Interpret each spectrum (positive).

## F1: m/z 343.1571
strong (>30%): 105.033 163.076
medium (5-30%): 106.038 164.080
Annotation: Tentatively Di(propylene glycol) dibenzoate, CC(COCC(C)OC(=O)c1ccccc1)OC(=O)c1ccccc1 (C20H22O5, [M+H]+). Class: Benzene and substituted derivatives. Retention time: 9.4 min.
Peaks:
m/z 105.033 C7H5O+
m/z 163.076 C10H11O2+ (C10H12O3 lost)
Ranked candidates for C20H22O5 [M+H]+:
61% Di(propylene glycol) dibenzoate, CC(COCC(C)OC(=O)c1ccccc1)OC(=O)c1ccccc1
11% 2-(2-benzoyloxypropoxy)propyl benzoate, CC(COC(=O)c1ccccc1)OCC(C)OC(=O)c1ccccc1
10% 3-(3-benzoyloxypropoxy)propyl benzoate, O=C(OCCCOCCCOC(=O)c1ccccc1)c1ccccc1
9% 2-(1-benzoyloxypropan-2-yloxy)propyl benzoate, CC(COC(=O)c1ccccc1)OC(C)COC(=O)c1ccccc1
9% other

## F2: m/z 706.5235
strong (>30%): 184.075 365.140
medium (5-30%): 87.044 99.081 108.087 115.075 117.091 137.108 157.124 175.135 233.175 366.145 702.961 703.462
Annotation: By mass alone: 157.124 C9H17O2+, 137.108 C8H13N2+, 87.044 C4H7O2+. No confident formula. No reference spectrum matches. Retention time: 9.2 min.

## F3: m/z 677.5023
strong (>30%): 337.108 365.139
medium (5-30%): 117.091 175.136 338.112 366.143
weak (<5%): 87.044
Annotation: Tentative composition C37H70N2NaO7+. This scan alone may not settle the call. Retention time: 9.1 min.

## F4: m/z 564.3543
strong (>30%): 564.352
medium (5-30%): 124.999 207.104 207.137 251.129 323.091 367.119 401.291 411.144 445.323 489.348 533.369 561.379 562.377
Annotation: No confident formula. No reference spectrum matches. Retention time: 8.5 min.

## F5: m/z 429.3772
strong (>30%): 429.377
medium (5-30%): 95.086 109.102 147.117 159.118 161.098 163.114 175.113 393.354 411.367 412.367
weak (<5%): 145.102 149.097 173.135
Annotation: Tentatively CCC(CCC(C)C1CCC2C3C(=O)C=C4CC(O)CCC4(C)C3CCC12C)C(C)C or a related isomer (C29H48O2, [M+H]+). Class: Steroids and steroid derivatives. Retention time: 9.4 min.
Peaks:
m/z 95.086 C7H11+
m/z 109.102 C8H13+
m/z 145.102 C11H13+
m/z 147.117 C11H15+
m/z 149.097 C10H13O+
m/z 159.118 C12H15+
m/z 175.113 C12H15O+
m/z 393.354 C29H45+ (2 H2O lost)
m/z 411.367 C29H47O+ (H2O lost)
m/z 429.377 C29H49O2+ precursor
Ranked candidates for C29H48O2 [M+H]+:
24% CCC(CCC(C)C1CCC2C3C(=O)C=C4CC(O)CCC4(C)C3CCC12C)C(C)C
10% 6alpha-hydroxystigmast-4-en-3-one, CCC(CCC(C)C1CCC2C3CC(O)C4=CC(=O)CCC4(C)C3CCC12C)C(C)C
5% CCC(CCC(C)C1CCC2C3C(C=O)=C4CC(O)CCC4(C)C3CCC12C)C(C)C
61% other

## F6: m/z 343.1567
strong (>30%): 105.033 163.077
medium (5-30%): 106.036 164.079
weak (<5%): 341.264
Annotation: Di(propylene glycol) dibenzoate, CC(COCC(C)OC(=O)c1ccccc1)OC(=O)c1ccccc1 or a close isomer (C20H22O5, [M+H]+). Some main peaks are unassigned, so the spectrum may be mixed. Retention time: 9.7 min.

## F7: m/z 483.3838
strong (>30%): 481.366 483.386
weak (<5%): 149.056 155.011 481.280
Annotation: The ion is C30H52NaO3+. Retention time: 8.6 min.

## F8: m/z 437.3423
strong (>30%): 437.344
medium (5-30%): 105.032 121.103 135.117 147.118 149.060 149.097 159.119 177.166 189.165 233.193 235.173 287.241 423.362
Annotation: Tentative composition C30H45O2+. Retention time: 9.0 min.
Peaks:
m/z 105.032 C7H5O+
m/z 121.103 C9H13+
m/z 135.117 C10H15+
m/z 147.118 C11H15+
m/z 149.060 C9H9O2+
m/z 149.097 C10H13O+
m/z 159.119 C12H15+
m/z 189.165 C14H21+
m/z 233.193 C16H25O+
m/z 437.344 C30H45O2+ precursor

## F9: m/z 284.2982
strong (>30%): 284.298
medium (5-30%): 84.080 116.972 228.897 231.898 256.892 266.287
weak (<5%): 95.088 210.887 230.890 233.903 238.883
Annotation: Tentative composition C18H38NO+. Retention time: 9.3 min.

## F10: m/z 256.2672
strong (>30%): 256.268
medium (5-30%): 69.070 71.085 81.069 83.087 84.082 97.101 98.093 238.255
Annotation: Precursor loses H2O to 238.255. Ranked ion formulas (unconfirmed): C16H34NO+ (score 0.81, explains 91%). Top candidate: [M+H]+ of C16H33NO. Under C16H34NO+: peaks explained: 238.255 C16H32N+, 97.101 C7H13+, 84.082 C5H10N+, 83.087 C6H11+, 81.069 C6H9+, 71.085 C5H11+, 69.070 C5H9+. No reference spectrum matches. Retention time: 8.8 min.

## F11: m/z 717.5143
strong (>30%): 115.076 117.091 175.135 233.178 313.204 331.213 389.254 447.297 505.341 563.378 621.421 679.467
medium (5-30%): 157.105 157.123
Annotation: No confident formula. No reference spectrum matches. Retention time: 9.3 min.

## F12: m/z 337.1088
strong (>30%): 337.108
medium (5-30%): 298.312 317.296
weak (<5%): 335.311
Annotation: Tentative composition C20H17O5+. Retention time: 9.1 min.

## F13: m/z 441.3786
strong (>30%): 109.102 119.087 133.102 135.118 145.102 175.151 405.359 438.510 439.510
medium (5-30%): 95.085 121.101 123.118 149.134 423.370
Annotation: The ion is C30H49O2+. This scan alone may not settle the call. Retention time: 8.4 min.

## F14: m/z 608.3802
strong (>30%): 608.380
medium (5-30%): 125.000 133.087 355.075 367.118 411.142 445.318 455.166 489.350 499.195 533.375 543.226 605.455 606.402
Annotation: No confident formula. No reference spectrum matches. Retention time: 8.5 min.

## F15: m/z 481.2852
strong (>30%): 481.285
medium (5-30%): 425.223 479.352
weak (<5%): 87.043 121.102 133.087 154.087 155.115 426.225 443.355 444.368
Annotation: Tentative composition C32H37N2O2+. This scan alone may not settle the call. Retention time: 8.3 min.

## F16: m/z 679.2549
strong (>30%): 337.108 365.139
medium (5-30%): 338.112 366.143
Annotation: Ranked ion formulas (unconfirmed): C40H39O10+ (score 0.17, explains 100%). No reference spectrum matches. Retention time: 9.7 min.

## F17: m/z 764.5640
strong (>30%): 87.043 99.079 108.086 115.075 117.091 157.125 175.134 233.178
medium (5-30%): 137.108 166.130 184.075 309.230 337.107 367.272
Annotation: A weak lead: PC O-36:6, C44H78NO7P, [M+H]+. This scan alone may not settle the call. Retention time: 9.6 min.
Peaks:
m/z 87.043 C4H7O2+
m/z 99.079 C6H11O+
m/z 115.075 C6H11O2+
m/z 117.091 C6H13O2+
m/z 175.134 C9H19O3+

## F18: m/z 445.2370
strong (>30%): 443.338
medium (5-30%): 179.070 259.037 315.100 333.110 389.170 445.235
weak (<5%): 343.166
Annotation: Tentative composition C20H39NaO7P+. This scan alone may not settle the call. Some main peaks are unassigned, so the spectrum may be mixed. Retention time: 9.5 min.

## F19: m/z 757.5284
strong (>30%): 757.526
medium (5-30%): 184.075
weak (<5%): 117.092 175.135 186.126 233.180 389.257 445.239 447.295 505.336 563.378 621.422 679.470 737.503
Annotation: Tentative composition C42H75N2NaO6P+. Another ion of the same compound would help confirm this. Retention time: 9.4 min.
Peaks:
m/z 117.092 C6H13O2+
m/z 445.239 C19H39N2NaO6P+
m/z 757.526 C42H75N2NaO6P+ precursor

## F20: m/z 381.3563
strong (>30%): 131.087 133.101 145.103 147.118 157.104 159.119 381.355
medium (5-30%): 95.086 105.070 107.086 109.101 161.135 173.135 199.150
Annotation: Likely formula C28H48O2 ([M+H-2H2O]+, ion C28H45+). Retention time: 9.0 min.
Peaks:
m/z 95.086 C7H11+
m/z 105.070 C8H9+
m/z 107.086 C8H11+
m/z 109.101 C8H13+
m/z 131.087 C10H11+
m/z 133.101 C10H13+
m/z 145.103 C11H13+
m/z 147.118 C11H15+
m/z 199.150 C15H19+ (C13H26 lost)
m/z 381.355 C28H45+ precursor

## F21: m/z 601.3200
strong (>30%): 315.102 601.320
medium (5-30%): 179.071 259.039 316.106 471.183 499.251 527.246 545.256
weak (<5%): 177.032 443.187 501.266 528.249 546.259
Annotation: Precursor loses C4H8 to 545.256. Ranked ion formulas (unconfirmed): C37H45O7+ (score 0.14, explains 100%). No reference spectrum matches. Retention time: 8.2 min.

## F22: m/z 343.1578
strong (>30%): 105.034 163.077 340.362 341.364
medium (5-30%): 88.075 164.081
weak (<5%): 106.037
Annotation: The ion is C20H23O5+. Some main peaks are unassigned, so the spectrum may be mixed. Retention time: 9.5 min.

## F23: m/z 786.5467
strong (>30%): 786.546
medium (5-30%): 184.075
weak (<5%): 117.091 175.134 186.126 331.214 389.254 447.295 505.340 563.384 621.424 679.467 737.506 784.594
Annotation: Tentative composition C44H78NNaO7P+. Another ion of the same compound would help confirm this. Retention time: 9.6 min.
Peaks:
m/z 117.091 C6H13O2+
m/z 175.134 C9H19O3+
m/z 786.546 C44H78NNaO7P+ precursor

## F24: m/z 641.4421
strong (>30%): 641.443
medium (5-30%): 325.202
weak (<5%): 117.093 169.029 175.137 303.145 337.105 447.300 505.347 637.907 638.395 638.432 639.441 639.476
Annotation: No confident formula. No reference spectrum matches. Retention time: 8.6 min.

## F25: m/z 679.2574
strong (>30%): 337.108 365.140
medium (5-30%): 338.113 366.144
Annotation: Ranked ion formulas (unconfirmed): C40H39O10+ (score 0.15, explains 96%). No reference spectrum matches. Retention time: 9.2 min.

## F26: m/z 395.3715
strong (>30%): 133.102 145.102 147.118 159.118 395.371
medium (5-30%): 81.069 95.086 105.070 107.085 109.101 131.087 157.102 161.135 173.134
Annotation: Tentative composition C29H47+. Class: Steroids and steroid derivatives. Retention time: 9.2 min.
Peaks:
m/z 81.069 C6H9+
m/z 95.086 C7H11+
m/z 105.070 C8H9+
m/z 107.085 C8H11+
m/z 109.101 C8H13+
m/z 131.087 C10H11+
m/z 133.102 C10H13+
m/z 145.102 C11H13+
m/z 147.118 C11H15+
m/z 157.102 C12H13+
m/z 159.118 C12H15+
m/z 173.134 C13H17+
m/z 395.371 C29H47+ precursor
Ranked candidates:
19% Ikshusterol, CCC(CCC(C)C1CCC2C3C(O)C=C4CC(O)CCC4(C)C3CCC12C)C(C)C as [M+H-2H2O]+
4% Stigmast-4-ene-3,6-diol, CCC(CCC(C)C1CCC2C3CC(O)C4=CC(O)CCC4(C)C3CCC12C)C(C)C as [M+H-2H2O]+
4% CCC(CCC(C)C1CCC2C3C=CC4=CC=CCC4(C)C3CCC12C)C(C)C as [M+H]+
73% other

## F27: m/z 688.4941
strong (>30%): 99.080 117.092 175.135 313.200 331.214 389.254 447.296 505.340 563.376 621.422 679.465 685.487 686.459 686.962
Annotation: Tentative composition C37H70NO10+. Another ion of the same compound would help confirm this. Retention time: 9.0 min.
Peaks:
m/z 99.080 C6H11O+
m/z 117.092 C6H13O2+
m/z 175.135 C9H19O3+
m/z 313.200 C17H29O5+
m/z 389.254 C20H37O7+
m/z 447.296 C23H43O8+
m/z 505.340 C26H49O9+ (C11H21NO lost)
m/z 563.376 C29H55O10+ (C8H15N lost)

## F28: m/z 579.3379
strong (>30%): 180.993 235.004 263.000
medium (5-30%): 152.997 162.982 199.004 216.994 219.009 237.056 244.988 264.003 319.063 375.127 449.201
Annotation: Tentative composition C28H52O10P+. This scan alone may not settle the call. Retention time: 8.2 min.

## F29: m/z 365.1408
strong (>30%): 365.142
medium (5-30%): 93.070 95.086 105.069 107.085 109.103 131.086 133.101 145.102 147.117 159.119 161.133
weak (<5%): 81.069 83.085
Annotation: By mass alone: 109.103 C8H13+, 83.085 C6H11+. No confident formula. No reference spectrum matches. Retention time: 8.8 min.

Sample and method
Organism or sample type: Homo sapiens
Mass spectrometer: maXis
Preparation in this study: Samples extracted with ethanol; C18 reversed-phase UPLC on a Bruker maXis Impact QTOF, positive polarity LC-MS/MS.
Method: C18 RP-UPLC maXis Impact positive mode
Material: feces
Clinical group: healthy late preterm infant
